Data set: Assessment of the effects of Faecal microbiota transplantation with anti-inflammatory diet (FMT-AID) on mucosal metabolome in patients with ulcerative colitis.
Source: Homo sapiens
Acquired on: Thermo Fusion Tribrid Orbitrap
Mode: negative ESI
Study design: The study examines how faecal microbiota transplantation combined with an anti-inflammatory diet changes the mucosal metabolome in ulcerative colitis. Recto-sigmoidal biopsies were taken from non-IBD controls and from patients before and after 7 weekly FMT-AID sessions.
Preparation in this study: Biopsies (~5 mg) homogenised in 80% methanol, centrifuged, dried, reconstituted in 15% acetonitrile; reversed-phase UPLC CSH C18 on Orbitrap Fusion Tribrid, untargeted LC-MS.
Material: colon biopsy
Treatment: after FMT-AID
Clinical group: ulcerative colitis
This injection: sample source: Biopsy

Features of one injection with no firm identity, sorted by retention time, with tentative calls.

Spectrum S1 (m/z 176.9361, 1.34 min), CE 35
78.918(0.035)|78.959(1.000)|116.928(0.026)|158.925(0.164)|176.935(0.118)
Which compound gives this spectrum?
Likely inorganic or metal-containing ion. This scan alone may not settle the call. Confidence 0.78.

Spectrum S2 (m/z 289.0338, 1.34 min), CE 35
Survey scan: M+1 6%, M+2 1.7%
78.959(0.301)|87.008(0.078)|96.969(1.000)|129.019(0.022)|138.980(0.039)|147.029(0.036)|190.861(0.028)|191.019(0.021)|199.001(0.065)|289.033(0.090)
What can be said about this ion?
Tentatively Sedoheptulose 7-phosphate, O=C(CO)C(O)C(O)C(O)C(O)COP(=O)(O)O (C7H15O10P, [M-H]-). Class: Organooxygen compounds. Confidence 0.56.
Ranked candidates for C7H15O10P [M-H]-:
- Sedoheptulose 7-phosphate, O=C(CO)C(O)C(O)C(O)C(O)COP(=O)(O)O: 0.56
- O=P(O)(O)OCC1OC(O)(CO)C(O)C(O)C1O: 0.05
- other: 0.39
Peaks:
- 78.959: O3P-
- 87.008: C3H3O3-
- 96.969: H2O4P- (C7H12O6 lost)
- 199.001: C4H8O7P- (C3H6O3 lost)
- 289.033: precursor

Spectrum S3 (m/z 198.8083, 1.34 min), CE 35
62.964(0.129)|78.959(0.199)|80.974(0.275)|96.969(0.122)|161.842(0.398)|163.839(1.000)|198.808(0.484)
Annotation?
Likely inorganic or metal-containing ion. Confidence 0.80. The spectrum may be mixed.

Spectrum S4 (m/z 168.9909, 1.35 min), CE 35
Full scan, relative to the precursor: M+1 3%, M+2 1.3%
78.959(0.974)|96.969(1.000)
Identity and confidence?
Likely Dihydroxyacetone phosphate, O=C(CO)COP(=O)(O)O (C3H7O6P, [M-H]-). Confidence 0.74.
Ranked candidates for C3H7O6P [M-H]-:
- Dihydroxyacetone phosphate, O=C(CO)COP(=O)(O)O: 0.74
- other: 0.26
Peaks:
- 78.959: O3P- metaphosphate
- 96.969: H2O4P- dihydrogen phosphate

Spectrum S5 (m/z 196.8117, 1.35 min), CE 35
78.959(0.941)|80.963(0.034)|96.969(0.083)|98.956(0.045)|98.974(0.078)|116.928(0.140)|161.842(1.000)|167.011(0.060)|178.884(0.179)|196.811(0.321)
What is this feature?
Likely inorganic or metal-containing ion. Confidence 0.80. The spectrum may be mixed.

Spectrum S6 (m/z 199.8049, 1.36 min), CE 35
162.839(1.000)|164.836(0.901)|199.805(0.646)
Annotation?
Likely inorganic or metal-containing ion. This scan alone may not settle the call. Confidence 0.78.

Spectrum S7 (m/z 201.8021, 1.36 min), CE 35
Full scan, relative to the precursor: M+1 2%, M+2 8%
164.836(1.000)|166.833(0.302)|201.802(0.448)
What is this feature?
Likely inorganic or metal-containing ion. This scan alone may not settle the call. Confidence 0.78.

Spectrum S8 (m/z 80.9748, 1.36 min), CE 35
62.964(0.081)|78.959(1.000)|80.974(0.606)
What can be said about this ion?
Composition H2O3P-; not identified further. May be an in-source fragment.

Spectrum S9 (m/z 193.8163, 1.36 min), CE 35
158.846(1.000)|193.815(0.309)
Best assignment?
Likely inorganic or metal-containing ion. This scan alone may not settle the call. Confidence 0.78.

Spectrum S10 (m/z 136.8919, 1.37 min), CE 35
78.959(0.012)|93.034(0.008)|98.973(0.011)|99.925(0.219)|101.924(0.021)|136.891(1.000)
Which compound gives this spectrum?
Likely inorganic or metal-containing ion. Confidence 0.80.

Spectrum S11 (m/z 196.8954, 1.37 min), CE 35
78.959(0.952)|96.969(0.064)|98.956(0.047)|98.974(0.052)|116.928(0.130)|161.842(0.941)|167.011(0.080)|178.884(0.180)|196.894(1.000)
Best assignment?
Likely inorganic or metal-containing ion. Confidence 0.80.

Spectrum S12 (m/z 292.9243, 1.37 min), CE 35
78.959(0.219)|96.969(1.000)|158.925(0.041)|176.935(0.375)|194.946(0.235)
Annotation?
Likely inorganic or metal-containing ion. Confidence 0.80.

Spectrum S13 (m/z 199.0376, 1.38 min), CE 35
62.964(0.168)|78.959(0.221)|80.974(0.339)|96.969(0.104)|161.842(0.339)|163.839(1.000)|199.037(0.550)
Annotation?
Likely inorganic or metal-containing ion. Confidence 0.80. The spectrum may be mixed.

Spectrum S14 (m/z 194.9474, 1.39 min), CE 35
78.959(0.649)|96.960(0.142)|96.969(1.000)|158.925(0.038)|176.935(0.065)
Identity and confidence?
Likely inorganic or metal-containing ion. Confidence 0.80.

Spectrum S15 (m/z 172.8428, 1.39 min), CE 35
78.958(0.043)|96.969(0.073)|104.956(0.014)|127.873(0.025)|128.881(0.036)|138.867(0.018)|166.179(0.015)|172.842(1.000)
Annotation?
Likely inorganic or metal-containing ion. Confidence 0.80.
